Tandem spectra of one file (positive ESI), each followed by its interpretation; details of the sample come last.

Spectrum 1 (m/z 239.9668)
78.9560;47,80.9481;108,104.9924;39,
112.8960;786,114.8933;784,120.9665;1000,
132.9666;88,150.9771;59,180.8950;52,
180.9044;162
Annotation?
Likely inorganic or metal-containing ion. Confidence 0.80. Elutes at 0.2 min.

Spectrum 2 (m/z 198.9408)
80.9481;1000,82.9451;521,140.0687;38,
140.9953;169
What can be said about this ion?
Likely inorganic or metal-containing ion. Confidence 0.80. Elutes at 0.2 min.

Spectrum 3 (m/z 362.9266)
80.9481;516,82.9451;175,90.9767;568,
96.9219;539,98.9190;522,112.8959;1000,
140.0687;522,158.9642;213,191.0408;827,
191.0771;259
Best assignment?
Likely inorganic or metal-containing ion. This scan alone may not settle the call. Confidence 0.78. Elutes at 0.2 min.

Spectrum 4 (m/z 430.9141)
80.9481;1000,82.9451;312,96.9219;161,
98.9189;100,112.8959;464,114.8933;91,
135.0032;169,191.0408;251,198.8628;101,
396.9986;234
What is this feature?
Likely inorganic or metal-containing ion. Confidence 0.80. Elutes at 0.3 min.

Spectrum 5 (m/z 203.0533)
60.0813;131,80.9481;25,82.9451;39,
83.0217;30,85.0286;827 (C4H5O2+ (loss of C2H7NaO4)),116.0709;29,
144.1023;29,145.0499;116 (C6H9O4+ (loss of H3NaO2)),203.0532;1000 (C6H12NaO6+ precursor)
Which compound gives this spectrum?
Tentative composition C6H12NaO6+. Confidence 0.52. Elutes at 0.3 min.

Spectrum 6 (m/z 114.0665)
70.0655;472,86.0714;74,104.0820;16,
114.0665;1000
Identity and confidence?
Ion formula C4H8N3O+; adduct and structure open. Elutes at 0.3 min.

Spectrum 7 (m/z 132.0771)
69.0702;40,70.0655;61,86.0602;35,
86.0966;799,87.0264;33,87.0554;42 (C3H7N2O+ (loss of CH3NO)),
87.0999;50,90.0550;1000 (C3H8NO2+ (loss of CH2N2)),116.0709;33,
132.0771;614 (C4H10N3O2+ precursor)
Best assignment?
Likely Creatine, CN(CC(=O)O)C(=N)N (C4H9N3O2, [M+H]+). Confidence 0.89. Elutes at 0.3 min.
Candidates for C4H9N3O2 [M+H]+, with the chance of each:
  Creatine, CN(CC(=O)O)C(=N)N: 89%
  something else: 11%

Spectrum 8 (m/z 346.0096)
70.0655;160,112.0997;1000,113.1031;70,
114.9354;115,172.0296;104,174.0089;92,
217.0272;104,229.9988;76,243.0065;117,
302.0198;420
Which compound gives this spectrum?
Precursor loses CO2 to 302.0198. By mass alone: 70.0655 C4H8N+. Commonly read as 70.0655 (proline immonium), though other structures fit. Elutes at 0.3 min.

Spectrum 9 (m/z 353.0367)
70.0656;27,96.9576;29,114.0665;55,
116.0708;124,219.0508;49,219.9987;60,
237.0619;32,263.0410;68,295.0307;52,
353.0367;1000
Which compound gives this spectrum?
By mass alone: 116.0708 C5H10NO2+, 114.0665 C4H8N3O+, 70.0656 C4H8N+. Commonly read as 70.0656 (proline immonium), though other structures fit. Elutes at 0.3 min.

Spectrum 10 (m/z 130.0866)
84.0446;256 (C4H6NO+ (loss of C2H6O)),84.0809;1000 (C5H10N+ (loss of CH2O2)),85.0842;62,
86.0965;141 (C5H12N+ (loss of CO2)),90.0550;32,130.0866;262 (C6H12NO2+ precursor)
Annotation?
Tentatively Pipecolic acid, O=C(O)C1CCCCN1 (C6H11NO2, [M+H]+). Likely class: Carboxylic acids and derivatives. Confidence 0.69. Elutes at 0.3 min.
Candidates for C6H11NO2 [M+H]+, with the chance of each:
  Pipecolic acid, O=C(O)C1CCCCN1: 69%
  something else: 31%

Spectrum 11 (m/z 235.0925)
56.0500;230 (C3H6N+ (loss of C5H9NO6)),102.0551;1000 (C4H8NO2+ (loss of C4H7NO4)),103.0131;93 (C2H3N2O3+ (loss of C6H12O3)),
103.0584;48,132.0659;295 (C5H10NO3+ (loss of C3H5NO3)),132.9876;353 (C2HN2O5+ (loss of C6H14O)),
160.0605;386 (C6H10NO4+ (loss of C2H5NO2)),189.0874;215 (C7H13N2O4+ (loss of CH2O2)),217.0821;135 (C8H13N2O5+ (loss of H2O)),
235.0926;230 (C8H15N2O6+ precursor)
What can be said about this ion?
Tentatively Ethylenediaminetriacetic acid, O=C(O)CNCCN(CC(=O)O)CC(=O)O (C8H14N2O6, [M+H]+). Confidence 0.68. Elutes at 0.3 min.
Candidates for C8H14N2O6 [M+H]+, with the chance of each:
  Ethylenediaminetriacetic acid, O=C(O)CNCCN(CC(=O)O)CC(=O)O: 68%
  something else: 32%

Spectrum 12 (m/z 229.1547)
58.0656;15 (C3H8N+ (loss of C8H13NO3)),60.0812;32 (C3H10N+ protonated trimethylamine),70.0654;83 (C4H8N+ pyrrolinium (proline/pyrrolidine immonium)),
114.0552;11 (C5H8NO2+ (loss of C6H13NO)),124.0760;16 (C7H10NO+ (loss of C4H11NO2)),142.0866;147 (C7H12NO2+ (loss of C4H9NO)),
143.0900;10,156.0408;10,170.0813;12 (C8H12NO3+ (loss of C3H9N)),
229.1548;1000 (C11H21N2O3+ precursor)
Annotation?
Likely Tmap, CC(C(=O)N1CCCC1C(=O)[O-])[N+](C)(C)C (C11H21N2O3, [M]+). Likely class: Carboxylic acids and derivatives. Confidence 0.71. Elutes at 0.3 min.
Candidates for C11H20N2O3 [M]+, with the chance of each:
  Tmap, CC(C(=O)N1CCCC1C(=O)[O-])[N+](C)(C)C: 71%
  something else: 29%

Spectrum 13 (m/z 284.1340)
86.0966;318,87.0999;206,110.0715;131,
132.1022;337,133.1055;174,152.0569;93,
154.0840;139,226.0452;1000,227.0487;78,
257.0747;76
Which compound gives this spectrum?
By mass alone: 132.1022 C6H14NO2+, 110.0715 C5H8N3+, 86.0966 C5H12N+. Commonly read as 86.0966 (leucine or isoleucine immonium), though other structures fit. Elutes at 0.3 min.

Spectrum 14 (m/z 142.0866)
56.0500;614 (C3H6N+ (loss of C4H6O2)),70.0655;584 (C4H8N+ (loss of C3H4O2)),84.0683;192,
84.9598;815,96.0808;450 (C6H10N+ (loss of CH2O2)),98.0965;384 (C6H12N+ (loss of CO2)),
100.1122;189,114.1154;326,124.9378;282,
142.0866;1000 (C7H12NO2+ precursor)
What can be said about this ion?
Ion formula C7H12NO2+; adduct and structure open. May be an in-source fragment. Confidence 0.97. Elutes at 0.4 min.

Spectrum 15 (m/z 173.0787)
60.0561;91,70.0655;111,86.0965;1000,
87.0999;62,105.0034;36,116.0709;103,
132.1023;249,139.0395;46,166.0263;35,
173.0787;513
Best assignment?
By mass alone: 116.0709 C5H10NO2+, 70.0655 C4H8N+. Elutes at 0.4 min.

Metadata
Organism or sample type: Homo sapiens
MS platform: Q Exactive
Study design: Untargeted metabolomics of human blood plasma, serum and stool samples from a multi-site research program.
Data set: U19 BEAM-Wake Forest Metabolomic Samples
